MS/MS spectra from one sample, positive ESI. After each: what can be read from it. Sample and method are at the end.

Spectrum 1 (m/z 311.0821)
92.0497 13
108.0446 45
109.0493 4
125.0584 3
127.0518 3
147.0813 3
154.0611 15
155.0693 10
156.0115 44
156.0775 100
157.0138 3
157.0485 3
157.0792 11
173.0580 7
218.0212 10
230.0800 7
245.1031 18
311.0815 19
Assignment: Likely Sulfadimethoxine, COc1cc(NS(=O)(=O)c2ccc(N)cc2)nc(OC)n1 (C12H14N4O4S, [M+H]+). Class: Benzene and substituted derivatives. RT 265 s.
Peak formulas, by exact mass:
  m/z 92.0497 C6H6N+
  m/z 108.0446 C6H6NO+
  m/z 154.0611 C6H8N3O2+
  m/z 155.0693 C6H9N3O2+•
  m/z 156.0115 C6H6NO2S+
  m/z 156.0775 C6H10N3O2+
  m/z 245.1031 C12H13N4O2+ loss of H2O2S
  m/z 311.0815 C12H15N4O4S+ precursor
Structure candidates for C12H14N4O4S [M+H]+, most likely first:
  Sulfadimethoxine, COc1cc(NS(=O)(=O)c2ccc(N)cc2)nc(OC)n1 79%
  sulphamoprine, COc1cc(OC)nc(NS(=O)(=O)c2ccc(N)cc2)n1 9%
  Sulfadoxine, COc1ncnc(NS(=O)(=O)c2ccc(N)cc2)c1OC 5%
  something else 7%

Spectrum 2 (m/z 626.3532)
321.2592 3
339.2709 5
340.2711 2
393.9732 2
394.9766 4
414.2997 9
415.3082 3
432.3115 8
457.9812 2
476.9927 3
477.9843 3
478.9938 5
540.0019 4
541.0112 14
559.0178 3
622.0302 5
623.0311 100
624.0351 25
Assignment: The ion is C32H52NO11+. Much of the strong signal is not assigned to this ion. RT 322 s.

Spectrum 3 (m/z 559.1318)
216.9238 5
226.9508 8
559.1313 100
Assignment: Reads as siloxane background ion. A better scan would help confirm this. RT 542 s.

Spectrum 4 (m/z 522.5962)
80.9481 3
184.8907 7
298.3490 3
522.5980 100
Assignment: Ion formula probably C36H76N+. RT 563 s.

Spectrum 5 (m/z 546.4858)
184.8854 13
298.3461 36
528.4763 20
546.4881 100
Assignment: Ion formula probably C35H64NO3+. RT 568 s.
Peak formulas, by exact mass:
  m/z 298.3461 C20H44N+
  m/z 528.4763 C35H62NO2+ loss of H2O
  m/z 546.4881 C35H64NO3+ precursor

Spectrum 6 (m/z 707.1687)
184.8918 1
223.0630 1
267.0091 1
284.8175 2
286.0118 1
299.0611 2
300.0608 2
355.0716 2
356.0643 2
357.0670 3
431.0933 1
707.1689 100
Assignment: Reads as siloxane background ion. RT 605 s.

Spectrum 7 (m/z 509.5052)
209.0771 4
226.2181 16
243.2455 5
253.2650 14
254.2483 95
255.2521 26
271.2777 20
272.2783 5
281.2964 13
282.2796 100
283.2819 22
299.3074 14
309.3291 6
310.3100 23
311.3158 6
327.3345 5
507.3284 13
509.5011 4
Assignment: Tentatively N-[2-(tetradecanoylamino)ethyl]hexadecanamide, CCCCCCCCCCCCCCCC(=O)NCCNC(=O)CCCCCCCCCCCCC or a related isomer (C32H64N2O2, [M+H]+). Class: Fatty Acyls. RT 670 s.
Peak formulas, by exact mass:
  m/z 226.2181 C14H28NO+
  m/z 243.2455 C14H31N2O+
  m/z 253.2650 C16H33N2+
  m/z 254.2483 C16H32NO+
  m/z 281.2964 C18H37N2+
  m/z 282.2796 C18H36NO+
  m/z 299.3074 C18H39N2O+
  m/z 309.3291 C20H41N2+
  m/z 310.3100 C20H40NO+
  m/z 509.5011 C32H65N2O2+ precursor
Structure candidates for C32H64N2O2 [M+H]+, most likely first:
  N-[2-(tetradecanoylamino)ethyl]hexadecanamide, CCCCCCCCCCCCCCCC(=O)NCCNC(=O)CCCCCCCCCCCCC 50%
  something else 50%

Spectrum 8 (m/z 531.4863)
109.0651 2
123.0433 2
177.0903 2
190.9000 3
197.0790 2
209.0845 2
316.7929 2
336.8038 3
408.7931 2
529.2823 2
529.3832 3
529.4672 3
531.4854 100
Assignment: The ion is C32H64N2NaO2+. Another ion of the same compound would help confirm this. RT 670 s.

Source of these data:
Organism or sample type: Homo sapiens
Instrument: maXis
Preparation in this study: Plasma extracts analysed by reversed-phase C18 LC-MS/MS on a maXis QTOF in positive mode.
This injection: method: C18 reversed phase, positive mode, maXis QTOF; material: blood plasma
Project: ONR - Human-Plasma - QTOF
